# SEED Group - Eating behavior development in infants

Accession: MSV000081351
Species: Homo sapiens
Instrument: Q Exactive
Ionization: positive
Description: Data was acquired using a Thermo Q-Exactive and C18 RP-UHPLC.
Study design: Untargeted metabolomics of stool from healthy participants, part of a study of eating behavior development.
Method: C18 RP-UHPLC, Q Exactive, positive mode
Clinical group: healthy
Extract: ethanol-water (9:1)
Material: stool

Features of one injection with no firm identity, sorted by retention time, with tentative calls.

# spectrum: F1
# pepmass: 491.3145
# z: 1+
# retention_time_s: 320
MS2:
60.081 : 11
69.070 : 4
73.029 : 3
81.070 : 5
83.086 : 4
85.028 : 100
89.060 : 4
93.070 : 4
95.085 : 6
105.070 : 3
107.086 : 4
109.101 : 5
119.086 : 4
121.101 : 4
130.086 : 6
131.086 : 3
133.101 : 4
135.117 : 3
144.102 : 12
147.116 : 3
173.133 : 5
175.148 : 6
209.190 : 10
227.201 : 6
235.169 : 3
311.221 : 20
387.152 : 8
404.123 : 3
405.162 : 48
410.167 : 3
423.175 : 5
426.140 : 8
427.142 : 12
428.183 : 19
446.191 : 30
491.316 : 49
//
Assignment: Low-mass fragments fit 144.102 C7H14NO2+, 130.086 C6H12NO2+, 109.101 C8H13+, 95.085 C7H11+, 85.028 C4H5O2+, 60.081 C3H10N+. Commonly read as 85.028 (the acylcarnitine marker), though other structures fit.

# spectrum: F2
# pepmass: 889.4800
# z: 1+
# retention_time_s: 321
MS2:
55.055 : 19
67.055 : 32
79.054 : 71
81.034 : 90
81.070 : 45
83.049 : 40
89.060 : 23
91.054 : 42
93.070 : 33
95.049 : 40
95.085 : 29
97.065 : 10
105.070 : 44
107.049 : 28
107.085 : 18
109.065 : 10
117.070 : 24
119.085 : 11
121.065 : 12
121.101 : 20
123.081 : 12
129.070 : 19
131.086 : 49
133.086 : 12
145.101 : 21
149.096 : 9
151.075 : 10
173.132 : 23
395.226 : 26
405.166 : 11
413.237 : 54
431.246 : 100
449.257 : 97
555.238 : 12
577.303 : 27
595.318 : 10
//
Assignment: Tentative composition C44H73O18+. Another ion of the same compound would help confirm this.
Peak formulas, by exact mass: 55.055 = C4H7+; 67.055 = C5H7+; 79.054 = C6H7+; 81.034 = C5H5O+; 81.070 = C6H9+; 83.049 = C5H7O+; 89.060 = C4H9O2+; 91.054 = C7H7+; 93.070 = C7H9+; 95.049 = C6H7O+; 95.085 = C7H11+; 97.065 = C6H9O+; 105.070 = C8H9+; 107.049 = C7H7O+; 107.085 = C8H11+; 109.065 = C7H9O+; 117.070 = C9H9+; 119.085 = C9H11+; 121.065 = C8H9O+; 121.101 = C9H13+; 123.081 = C8H11O+; 129.070 = C10H9+; 131.086 = C10H11+; 145.101 = C11H13+; 149.096 = C10H13O+; 151.075 = C9H11O2+; 173.132 = C13H17+; 395.226 = C18H35O9+; 413.237 = C18H37O10+; 595.318 = C24H51O16+

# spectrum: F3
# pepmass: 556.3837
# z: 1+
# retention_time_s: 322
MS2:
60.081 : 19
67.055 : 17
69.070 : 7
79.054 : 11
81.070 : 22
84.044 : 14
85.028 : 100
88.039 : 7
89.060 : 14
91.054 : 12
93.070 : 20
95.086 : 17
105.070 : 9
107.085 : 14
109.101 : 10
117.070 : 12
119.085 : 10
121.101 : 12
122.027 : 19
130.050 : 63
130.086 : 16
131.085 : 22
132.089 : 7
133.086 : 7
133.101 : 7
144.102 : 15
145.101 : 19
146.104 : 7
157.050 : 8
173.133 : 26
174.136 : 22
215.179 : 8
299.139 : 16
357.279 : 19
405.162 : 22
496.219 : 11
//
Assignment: Low-mass fragments fit 173.133 C13H17+, 145.101 C11H13+, 144.102 C7H14NO2+, 131.085 C10H11+, 130.086 C6H12NO2+, 130.050 C5H8NO3+, 121.101 C9H13+, 119.085 C9H11+, 117.070 C9H9+, 109.101 C8H13+, 107.085 C8H11+, 105.070 C8H9+, 95.086 C7H11+, 93.070 C7H9+, 91.054 C7H7+, 89.060 C4H9O2+, 88.039 C3H6NO2+, 85.028 C4H5O2+, 84.044 C4H6NO+, 81.070 C6H9+, 79.054 C6H7+, 69.070 C5H9+, 67.055 C5H7+, 60.081 C3H10N+. Commonly read as 85.028 (the acylcarnitine marker), though other structures fit.

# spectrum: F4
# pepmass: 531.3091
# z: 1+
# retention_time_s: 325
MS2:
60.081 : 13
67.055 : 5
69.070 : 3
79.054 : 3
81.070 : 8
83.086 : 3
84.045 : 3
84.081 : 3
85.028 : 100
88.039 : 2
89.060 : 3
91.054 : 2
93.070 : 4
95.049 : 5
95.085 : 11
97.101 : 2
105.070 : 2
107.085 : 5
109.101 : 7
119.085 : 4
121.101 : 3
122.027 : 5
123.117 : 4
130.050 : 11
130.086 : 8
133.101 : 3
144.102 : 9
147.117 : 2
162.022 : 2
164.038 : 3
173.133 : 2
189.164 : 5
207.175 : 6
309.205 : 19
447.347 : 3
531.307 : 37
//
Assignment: Candidate ion formulas, none certain: C26H47N2O7S+ (100% of fragment height). If C26H47N2O7S+: peaks explained: 309.205 C18H29O4+, 207.175 C14H23O+, 189.164 C14H21+, 144.102 C7H14NO2+, 130.086 C6H12NO2+, 130.050 C5H8NO3+, 122.027 C3H8NO2S+, 109.101 C8H13+, 107.085 C8H11+, 95.085 C7H11+, 95.049 C6H7O+, 85.028 C4H5O2+, 81.070 C6H9+, 67.055 C5H7+, 60.081 C3H10N+.

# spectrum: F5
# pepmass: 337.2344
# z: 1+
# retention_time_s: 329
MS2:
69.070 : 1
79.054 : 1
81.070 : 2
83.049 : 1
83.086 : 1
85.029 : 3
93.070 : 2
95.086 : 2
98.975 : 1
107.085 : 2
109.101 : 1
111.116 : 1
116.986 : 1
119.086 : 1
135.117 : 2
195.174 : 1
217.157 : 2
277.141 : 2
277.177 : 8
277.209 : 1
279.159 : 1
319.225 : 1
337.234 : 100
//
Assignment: Ion C18H34NaO4+, likely [M+Na]+ of C18H34O4; structure open.
Peak formulas, by exact mass: 69.070 = C5H9+; 79.054 = C6H7+; 81.070 = C6H9+; 83.049 = C5H7O+; 83.086 = C6H11+; 85.029 = C4H5O2+; 93.070 = C7H9+; 95.086 = C7H11+; 107.085 = C8H11+; 109.101 = C8H13+; 111.116 = C8H15+; 119.086 = C9H11+; 135.117 = C10H15+; 195.174 = C13H23O+; 217.157 = C13H22NaO+; 277.177 = C15H26NaO3+; 319.225 = C18H32NaO3+; 337.234 = C18H34NaO4+ (precursor)

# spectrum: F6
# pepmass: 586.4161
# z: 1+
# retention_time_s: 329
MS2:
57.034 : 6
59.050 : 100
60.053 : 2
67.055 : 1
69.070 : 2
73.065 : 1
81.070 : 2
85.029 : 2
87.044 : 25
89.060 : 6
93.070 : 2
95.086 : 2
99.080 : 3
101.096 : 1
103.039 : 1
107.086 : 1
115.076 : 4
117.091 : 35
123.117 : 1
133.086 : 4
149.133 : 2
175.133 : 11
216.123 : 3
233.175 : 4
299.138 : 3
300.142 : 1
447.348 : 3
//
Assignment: Ion C28H60NO11+, likely [M+NH4]+ of C28H56O11; structure open.
Peak formulas, by exact mass: 57.034 = C3H5O+; 59.050 = C3H7O+; 87.044 = C4H7O2+; 89.060 = C4H9O2+; 117.091 = C6H13O2+; 175.133 = C9H19O3+

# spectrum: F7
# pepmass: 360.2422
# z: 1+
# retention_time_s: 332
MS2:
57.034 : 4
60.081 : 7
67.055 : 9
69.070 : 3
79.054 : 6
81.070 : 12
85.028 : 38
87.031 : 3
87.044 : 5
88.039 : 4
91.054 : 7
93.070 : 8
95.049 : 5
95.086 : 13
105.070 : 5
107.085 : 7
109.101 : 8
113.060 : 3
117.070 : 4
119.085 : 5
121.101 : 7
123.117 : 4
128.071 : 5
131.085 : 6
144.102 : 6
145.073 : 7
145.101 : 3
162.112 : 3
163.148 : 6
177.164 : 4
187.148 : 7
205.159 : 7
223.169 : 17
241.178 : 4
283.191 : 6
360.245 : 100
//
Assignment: Low-mass fragments fit 163.148 C12H19+, 145.101 C11H13+, 144.102 C7H14NO2+, 131.085 C10H11+, 128.071 C6H10NO2+, 123.117 C9H15+, 121.101 C9H13+, 119.085 C9H11+, 117.070 C9H9+, 113.060 C6H9O2+, 109.101 C8H13+, 107.085 C8H11+, 105.070 C8H9+, 95.086 C7H11+, 95.049 C6H7O+, 93.070 C7H9+, 91.054 C7H7+, 88.039 C3H6NO2+, 87.044 C4H7O2+, 85.028 C4H5O2+, 81.070 C6H9+, 79.054 C6H7+, 69.070 C5H9+, 67.055 C5H7+, 60.081 C3H10N+, 57.034 C3H5O+. Commonly read as 91.054 (benzyl or tropylium), 85.028 (the acylcarnitine marker), though other structures fit.

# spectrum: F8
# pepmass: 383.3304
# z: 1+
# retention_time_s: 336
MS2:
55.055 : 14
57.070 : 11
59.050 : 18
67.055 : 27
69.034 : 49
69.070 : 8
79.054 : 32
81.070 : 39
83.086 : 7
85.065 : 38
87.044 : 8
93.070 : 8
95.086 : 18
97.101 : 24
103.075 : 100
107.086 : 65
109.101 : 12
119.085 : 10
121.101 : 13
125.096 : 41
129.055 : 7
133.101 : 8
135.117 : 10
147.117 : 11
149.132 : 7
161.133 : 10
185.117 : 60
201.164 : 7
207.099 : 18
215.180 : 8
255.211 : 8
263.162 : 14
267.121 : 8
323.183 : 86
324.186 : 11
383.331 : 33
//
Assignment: Ion formula C27H43O+; adduct and structure open. Class: Steroids and steroid derivatives.
Peak formulas, by exact mass: 55.055 = C4H7+; 57.070 = C4H9+; 59.050 = C3H7O+; 67.055 = C5H7+; 69.034 = C4H5O+; 69.070 = C5H9+; 79.054 = C6H7+; 81.070 = C6H9+; 83.086 = C6H11+; 85.065 = C5H9O+; 93.070 = C7H9+; 95.086 = C7H11+; 97.101 = C7H13+; 107.086 = C8H11+; 109.101 = C8H13+; 119.085 = C9H11+; 121.101 = C9H13+; 125.096 = C8H13O+; 135.117 = C10H15+; 147.117 = C11H15+; 149.132 = C11H17+; 161.133 = C12H17+; 201.164 = C15H21+; 215.180 = C16H23+; 255.211 = C19H27+; 383.331 = C27H43O+ (precursor)

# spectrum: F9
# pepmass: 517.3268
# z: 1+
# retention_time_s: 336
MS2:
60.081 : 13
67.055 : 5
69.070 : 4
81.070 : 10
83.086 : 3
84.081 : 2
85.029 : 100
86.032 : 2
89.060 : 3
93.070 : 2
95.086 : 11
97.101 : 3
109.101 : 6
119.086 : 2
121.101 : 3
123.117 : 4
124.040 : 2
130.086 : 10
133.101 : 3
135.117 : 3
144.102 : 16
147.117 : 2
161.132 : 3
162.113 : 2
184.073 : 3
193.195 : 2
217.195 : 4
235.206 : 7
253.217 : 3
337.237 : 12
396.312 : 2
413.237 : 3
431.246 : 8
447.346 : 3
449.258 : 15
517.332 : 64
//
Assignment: Candidate ion formulas, none certain: C29H45N2O6+ (94% of fragment height). If C29H45N2O6+: fragments: 337.237 C20H33O4+, 235.206 C16H27O+, 144.102 C7H14NO2+, 130.086 C6H12NO2+, 109.101 C8H13+, 95.086 C7H11+, 85.029 C4H5O2+, 81.070 C6H9+, 69.070 C5H9+, 67.055 C5H7+, 60.081 C3H10N+.

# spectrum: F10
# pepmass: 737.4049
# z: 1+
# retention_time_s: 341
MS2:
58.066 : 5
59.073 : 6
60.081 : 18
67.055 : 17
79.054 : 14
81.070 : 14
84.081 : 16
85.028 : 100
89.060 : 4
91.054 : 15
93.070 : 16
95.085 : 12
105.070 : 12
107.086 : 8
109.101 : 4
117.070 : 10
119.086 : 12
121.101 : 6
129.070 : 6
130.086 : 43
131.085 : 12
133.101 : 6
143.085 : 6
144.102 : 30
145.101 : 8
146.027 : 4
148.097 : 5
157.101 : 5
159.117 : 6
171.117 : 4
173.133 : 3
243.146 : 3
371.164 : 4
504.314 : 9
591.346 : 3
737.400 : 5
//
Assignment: Low-mass fragments fit 159.117 C12H15+, 148.097 C6H14NO3+, 145.101 C11H13+, 144.102 C7H14NO2+, 143.085 C11H11+, 131.085 C10H11+, 130.086 C6H12NO2+, 129.070 C10H9+, 121.101 C9H13+, 119.086 C9H11+, 117.070 C9H9+, 107.086 C8H11+, 105.070 C8H9+, 95.085 C7H11+, 93.070 C7H9+, 91.054 C7H7+, 85.028 C4H5O2+, 84.081 C5H10N+, 81.070 C6H9+, 79.054 C6H7+, 67.055 C5H7+, 60.081 C3H10N+, 58.066 C3H8N+. Commonly read as 91.054 (benzyl or tropylium), 85.028 (the acylcarnitine marker), 84.081 (lysine or pipecolate immonium), though other structures fit.

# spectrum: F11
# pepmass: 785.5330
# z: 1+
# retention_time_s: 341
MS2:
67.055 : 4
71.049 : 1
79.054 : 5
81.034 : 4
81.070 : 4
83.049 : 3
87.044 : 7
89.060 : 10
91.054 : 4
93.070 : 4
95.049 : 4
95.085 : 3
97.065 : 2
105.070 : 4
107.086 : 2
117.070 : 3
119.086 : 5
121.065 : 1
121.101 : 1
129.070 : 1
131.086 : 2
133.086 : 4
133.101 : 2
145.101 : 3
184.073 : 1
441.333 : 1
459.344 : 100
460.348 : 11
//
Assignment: Low-mass fragments fit 89.060 C4H9O2+, 87.044 C4H7O2+.

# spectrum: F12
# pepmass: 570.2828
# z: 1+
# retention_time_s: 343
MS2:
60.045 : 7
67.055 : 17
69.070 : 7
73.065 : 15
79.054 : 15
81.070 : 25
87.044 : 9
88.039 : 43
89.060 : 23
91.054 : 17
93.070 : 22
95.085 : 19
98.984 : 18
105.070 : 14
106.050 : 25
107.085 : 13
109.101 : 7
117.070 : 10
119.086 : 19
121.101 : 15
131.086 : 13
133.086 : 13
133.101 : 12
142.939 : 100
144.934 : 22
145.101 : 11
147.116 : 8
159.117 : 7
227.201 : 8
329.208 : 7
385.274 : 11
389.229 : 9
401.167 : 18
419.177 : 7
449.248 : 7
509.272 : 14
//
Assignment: Tentative composition C28H45NO9P+.
Peak formulas, by exact mass: 60.045 = C2H6NO+; 67.055 = C5H7+; 69.070 = C5H9+; 73.065 = C4H9O+; 79.054 = C6H7+; 81.070 = C6H9+; 87.044 = C4H7O2+; 88.039 = C3H6NO2+; 89.060 = C4H9O2+; 91.054 = C7H7+; 93.070 = C7H9+; 95.085 = C7H11+; 98.984 = H4O4P+; 105.070 = C8H9+; 106.050 = C3H8NO3+; 107.085 = C8H11+; 109.101 = C8H13+; 117.070 = C9H9+; 119.086 = C9H11+; 121.101 = C9H13+; 131.086 = C10H11+; 145.101 = C11H13+; 147.116 = C11H15+; 159.117 = C12H15+; 227.201 = C14H27O2+; 329.208 = C14H34O6P+; 385.274 = C25H37O3+; 389.229 = C16H38O8P+

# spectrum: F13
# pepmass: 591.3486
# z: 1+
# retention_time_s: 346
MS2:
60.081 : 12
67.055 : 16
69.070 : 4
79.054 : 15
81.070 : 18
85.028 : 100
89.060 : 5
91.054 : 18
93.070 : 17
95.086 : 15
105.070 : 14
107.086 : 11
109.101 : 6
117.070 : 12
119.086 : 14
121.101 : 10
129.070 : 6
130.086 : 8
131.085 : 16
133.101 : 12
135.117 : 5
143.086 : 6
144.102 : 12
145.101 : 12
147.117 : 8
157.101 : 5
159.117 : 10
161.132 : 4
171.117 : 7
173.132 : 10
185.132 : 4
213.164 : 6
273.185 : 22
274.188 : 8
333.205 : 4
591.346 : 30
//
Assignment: Tentative composition C28H51N2O11+. Another ion of the same compound would help confirm this.
Peak formulas, by exact mass: 60.081 = C3H10N+; 67.055 = C5H7+; 79.054 = C6H7+; 81.070 = C6H9+; 85.028 = C4H5O2+; 89.060 = C4H9O2+; 91.054 = C7H7+; 93.070 = C7H9+; 95.086 = C7H11+; 105.070 = C8H9+; 107.086 = C8H11+; 109.101 = C8H13+; 117.070 = C9H9+; 119.086 = C9H11+; 121.101 = C9H13+; 129.070 = C10H9+; 130.086 = C6H12NO2+; 131.085 = C10H11+; 135.117 = C10H15+; 143.086 = C11H11+; 144.102 = C7H14NO2+; 145.101 = C11H13+; 147.117 = C11H15+; 157.101 = C12H13+; 159.117 = C12H15+; 161.132 = C12H17+; 171.117 = C13H15+; 173.132 = C13H17+; 213.164 = C16H21+; 273.185 = C18H25O2+; 591.346 = C28H51N2O11+ (precursor)

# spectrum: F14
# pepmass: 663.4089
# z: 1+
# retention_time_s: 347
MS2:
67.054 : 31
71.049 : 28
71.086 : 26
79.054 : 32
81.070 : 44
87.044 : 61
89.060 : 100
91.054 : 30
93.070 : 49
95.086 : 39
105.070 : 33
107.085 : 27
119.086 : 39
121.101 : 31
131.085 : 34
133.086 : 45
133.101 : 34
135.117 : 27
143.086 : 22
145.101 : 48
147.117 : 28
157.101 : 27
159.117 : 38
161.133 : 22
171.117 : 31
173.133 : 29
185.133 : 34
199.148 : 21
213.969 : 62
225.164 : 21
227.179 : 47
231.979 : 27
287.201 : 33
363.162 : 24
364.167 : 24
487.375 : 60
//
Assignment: Low-mass fragments fit 173.133 C13H17+, 171.117 C13H15+, 161.133 C12H17+, 159.117 C12H15+, 157.101 C12H13+, 147.117 C11H15+, 145.101 C11H13+, 143.086 C11H11+, 135.117 C10H15+, 131.085 C10H11+, 121.101 C9H13+, 119.086 C9H11+, 107.085 C8H11+, 105.070 C8H9+, 95.086 C7H11+, 93.070 C7H9+, 91.054 C7H7+, 89.060 C4H9O2+, 87.044 C4H7O2+, 81.070 C6H9+, 79.054 C6H7+, 71.086 C5H11+, 71.049 C4H7O+, 67.054 C5H7+. Commonly read as 91.054 (benzyl or tropylium), 89.060 (polyethylene glycol unit), though other structures fit.

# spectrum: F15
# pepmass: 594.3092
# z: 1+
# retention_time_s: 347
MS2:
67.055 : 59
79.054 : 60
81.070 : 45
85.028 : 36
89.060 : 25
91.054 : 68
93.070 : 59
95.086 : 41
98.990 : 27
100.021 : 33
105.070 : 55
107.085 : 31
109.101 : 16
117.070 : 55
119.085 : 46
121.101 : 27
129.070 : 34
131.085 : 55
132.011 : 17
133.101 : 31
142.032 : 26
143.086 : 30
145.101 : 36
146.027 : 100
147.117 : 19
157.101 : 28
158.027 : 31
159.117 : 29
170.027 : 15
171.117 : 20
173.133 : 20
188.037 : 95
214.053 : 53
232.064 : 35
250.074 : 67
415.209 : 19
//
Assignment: Low-mass fragments fit 173.133 C13H17+, 171.117 C13H15+, 159.117 C12H15+, 157.101 C12H13+, 147.117 C11H15+, 145.101 C11H13+, 143.086 C11H11+, 131.085 C10H11+, 129.070 C10H9+, 121.101 C9H13+, 119.085 C9H11+, 117.070 C9H9+, 109.101 C8H13+, 107.085 C8H11+, 105.070 C8H9+, 95.086 C7H11+, 93.070 C7H9+, 91.054 C7H7+, 89.060 C4H9O2+, 85.028 C4H5O2+, 81.070 C6H9+, 79.054 C6H7+, 67.055 C5H7+. Commonly read as 91.054 (benzyl or tropylium), 89.060 (polyethylene glycol unit), though other structures fit. Candidate ion formulas, none certain: C31H48NO8S+ (100% of fragment height).
